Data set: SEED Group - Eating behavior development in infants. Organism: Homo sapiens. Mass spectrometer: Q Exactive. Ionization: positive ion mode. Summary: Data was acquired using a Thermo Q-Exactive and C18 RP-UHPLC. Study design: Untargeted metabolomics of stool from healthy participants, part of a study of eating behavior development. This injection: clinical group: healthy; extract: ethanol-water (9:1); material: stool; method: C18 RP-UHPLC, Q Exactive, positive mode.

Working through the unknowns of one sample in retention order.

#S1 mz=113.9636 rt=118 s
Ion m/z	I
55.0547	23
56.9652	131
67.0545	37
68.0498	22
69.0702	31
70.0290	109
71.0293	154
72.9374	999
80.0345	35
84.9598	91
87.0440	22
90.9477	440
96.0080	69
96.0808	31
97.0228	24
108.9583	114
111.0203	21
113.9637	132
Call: Probably not a sample metabolite as such: iron adduct ion, FeC2H4NO+.

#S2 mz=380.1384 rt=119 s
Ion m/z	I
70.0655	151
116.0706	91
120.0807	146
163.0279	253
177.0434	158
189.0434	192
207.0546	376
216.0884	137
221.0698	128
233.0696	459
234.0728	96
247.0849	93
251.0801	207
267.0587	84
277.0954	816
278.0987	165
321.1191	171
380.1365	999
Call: Low-mass fragments fit 120.0807 C8H10N+, 116.0706 C5H10NO2+, 70.0655 C4H8N+. Often a marker: 120.0807 (phenylalanine immonium), 70.0655 (proline immonium); isomers are possible.

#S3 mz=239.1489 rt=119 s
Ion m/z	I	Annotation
70.0654	46
71.0495	40	C4H7O+
72.0810	36
84.0809	56
84.9598	107
86.0964	34
89.0598	999	C4H9O2+
90.0628	26
107.0704	27
133.0860	371
151.0965	29
177.1123	24
195.1226	29
198.0003	25
210.0355	45
216.9510	48
234.9620	67
239.1484	40	C10H23O6+ (precursor)
Call: [M+H]+ of C10H22O6, probably pentaethylene glycol, OCCOCCOCCOCCOCCO. Class: Organooxygen compounds.
Structure candidates for C10H22O6 [M+H]+, most likely first: pentaethylene glycol, OCCOCCOCCOCCOCCO (85%); other (15%)

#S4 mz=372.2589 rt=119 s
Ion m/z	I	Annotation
59.0496	31
87.0441	84	C4H7O2+
89.0597	999	C4H9O2+
103.0389	502	C4H7O3+
103.0753	48	C5H11O2+
131.0702	36
133.0859	793
147.0652	72	C6H11O4+
177.1121	217	C8H17O4+
191.0912	30
221.1387	35
235.1176	29
239.1490	41	C10H23O6+
279.1433	51
283.1745	32
327.2011	461	C14H31O8+ loss of C2H7N
328.2042	35
372.2599	51	C16H38NO8+ (precursor)
Call: C16H38NO8+; most likely C16H34O8 as [M+NH4]+. No structure assigned.
Structure candidates for C16H34O8 [M+NH4]+, most likely first: CCOCCOCCOCCOCCOCCOCCOCCO (13%); other (87%)

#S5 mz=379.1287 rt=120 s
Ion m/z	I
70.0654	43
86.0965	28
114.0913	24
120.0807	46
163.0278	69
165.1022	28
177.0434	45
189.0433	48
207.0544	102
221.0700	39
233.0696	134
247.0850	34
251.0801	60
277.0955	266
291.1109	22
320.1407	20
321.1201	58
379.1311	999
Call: Likely metal adduct ion.

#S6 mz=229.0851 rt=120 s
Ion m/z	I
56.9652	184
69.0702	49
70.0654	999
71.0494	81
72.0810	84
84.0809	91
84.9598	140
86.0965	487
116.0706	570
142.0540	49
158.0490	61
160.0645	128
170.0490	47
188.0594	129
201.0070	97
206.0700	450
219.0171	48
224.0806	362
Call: Probably not a sample metabolite as such: calcium adduct ion, CaC8H17N2O3+.

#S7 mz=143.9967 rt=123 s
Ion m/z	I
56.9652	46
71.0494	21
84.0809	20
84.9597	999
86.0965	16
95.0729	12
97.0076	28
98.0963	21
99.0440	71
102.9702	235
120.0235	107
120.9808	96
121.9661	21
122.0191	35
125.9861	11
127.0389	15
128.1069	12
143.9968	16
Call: Likely inorganic or metal-containing ion.

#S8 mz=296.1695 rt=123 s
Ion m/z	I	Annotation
86.0965	102
87.0441	276	C4H7O2+
89.0597	404	C4H9O2+
103.0389	730	C4H7O3+
119.0492	56	C8H7O+
131.0703	222	C6H11O3+
133.0859	148
136.0757	999
137.0792	164
147.0651	80	C6H11O4+
175.0967	90	C8H15O4+
177.1121	87	C8H17O4+
191.0916	59	C8H15O5+
232.9284	89
251.1488	55	C11H23O6+ loss of CH3NO
269.1590	62	C11H25O7+ loss of HCN
279.1433	156	C12H23O7+ loss of NH3
296.1695	70	C12H26NO7+ (precursor)
Call: Ion formula probably C12H26NO7+.

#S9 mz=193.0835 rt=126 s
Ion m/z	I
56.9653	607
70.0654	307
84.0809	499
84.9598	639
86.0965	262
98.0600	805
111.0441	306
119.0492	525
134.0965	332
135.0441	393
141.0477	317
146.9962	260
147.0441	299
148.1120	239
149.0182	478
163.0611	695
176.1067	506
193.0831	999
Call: Low-mass fragments fit 111.0441 C6H7O2+, 98.0600 C5H8NO+, 86.0965 C5H12N+, 84.0809 C5H10N+, 70.0654 C4H8N+. Often a marker: 86.0965 (leucine or isoleucine immonium), 84.0809 (lysine or pipecolate immonium), 70.0654 (proline immonium); isomers are possible.

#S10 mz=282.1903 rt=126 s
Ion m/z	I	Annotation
57.0703	11
69.0702	11
70.0654	16
73.0650	11
84.0809	17
87.0442	39
89.0598	999	C4H9O2+
90.0630	16
107.0702	20
133.0859	375
136.0757	11
177.1122	217	C8H17O4+
235.9509	14
241.0320	15
258.9372	13
258.9677	13
265.1646	25
282.1908	259	C12H28NO6+ (precursor)
Call: [M+NH4]+ of C12H24O6, probably 18-Crown-6, C1COCCOCCOCCOCCOCCO1.
Structure candidates for C12H24O6 [M+NH4]+, most likely first: 18-Crown-6, C1COCCOCCOCCOCCOCCO1 (79%); other (21%)

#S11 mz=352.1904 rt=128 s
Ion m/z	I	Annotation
84.0809	595	C5H10N+
85.0842	47
86.0965	31	C5H12N+
121.0076	48	C2H5N2O2S+
123.0233	77
130.0862	244	C6H12NO2+
137.0390	32
147.0230	48
149.0388	70
193.0650	370
194.0683	46
204.1383	216	C13H18NO+
205.1415	53
222.1489	426	C13H20NO2+
223.1525	104
263.1064	69	C10H19N2O4S+ loss of C4H11NO
306.2059	39
352.1920	999	C14H30N3O5S+ (precursor)
Call: Ion formula probably C14H30N3O5S+. This ion alone may not settle the call.

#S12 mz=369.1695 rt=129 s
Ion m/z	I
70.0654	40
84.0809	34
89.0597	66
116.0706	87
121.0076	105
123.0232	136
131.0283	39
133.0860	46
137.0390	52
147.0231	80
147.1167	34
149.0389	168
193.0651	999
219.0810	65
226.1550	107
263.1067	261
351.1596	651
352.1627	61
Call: Losses from the precursor: H2O to 351.1596. Low-mass fragments fit 116.0706 C5H10NO2+, 89.0597 C4H9O2+.

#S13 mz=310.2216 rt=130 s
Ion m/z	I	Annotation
70.0654	89	C4H8N+
72.0811	25	C4H10N+
84.0807	57	C5H10N+
85.0285	46	C4H5O2+
86.0964	50	C5H12N+
89.0597	242	C4H9O2+
116.0706	36	C5H10NO2+
133.0859	112
149.1068	27
177.1121	55	C8H17O4+
254.0964	26
258.9365	43
265.1216	65
268.9201	43
269.9856	25
283.0426	24
286.9321	226
310.2219	999	C14H32NO6+ (precursor)
Call: Ion formula probably C14H32NO6+. A better scan would help confirm this.

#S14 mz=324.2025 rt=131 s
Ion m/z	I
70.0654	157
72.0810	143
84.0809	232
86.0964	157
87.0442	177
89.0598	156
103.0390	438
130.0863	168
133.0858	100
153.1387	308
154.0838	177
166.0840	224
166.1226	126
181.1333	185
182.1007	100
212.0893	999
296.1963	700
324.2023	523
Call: Low-mass fragments fit 153.1387 C9H17N2+, 130.0863 C6H12NO2+, 103.0390 C4H7O3+, 89.0598 C4H9O2+, 87.0442 C4H7O2+, 86.0964 C5H12N+, 84.0809 C5H10N+, 72.0810 C4H10N+, 70.0654 C4H8N+. Often a marker: 89.0598 (polyethylene glycol unit), 86.0964 (leucine or isoleucine immonium), 84.0809 (lysine or pipecolate immonium); isomers are possible.

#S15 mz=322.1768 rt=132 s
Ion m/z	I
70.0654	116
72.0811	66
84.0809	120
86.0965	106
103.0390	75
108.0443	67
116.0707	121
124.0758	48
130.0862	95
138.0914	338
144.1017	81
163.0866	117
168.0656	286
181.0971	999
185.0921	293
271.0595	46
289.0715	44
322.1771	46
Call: Low-mass fragments fit 168.0656 C8H10NO3+, 144.1017 C7H14NO2+, 138.0914 C8H12NO+, 130.0862 C6H12NO2+, 116.0707 C5H10NO2+, 108.0443 C6H6NO+, 103.0390 C4H7O3+, 86.0965 C5H12N+, 84.0809 C5H10N+, 72.0811 C4H10N+, 70.0654 C4H8N+. Tentative formulas, best first: C16H24N3O4+ (score 0.09, explains 88%).
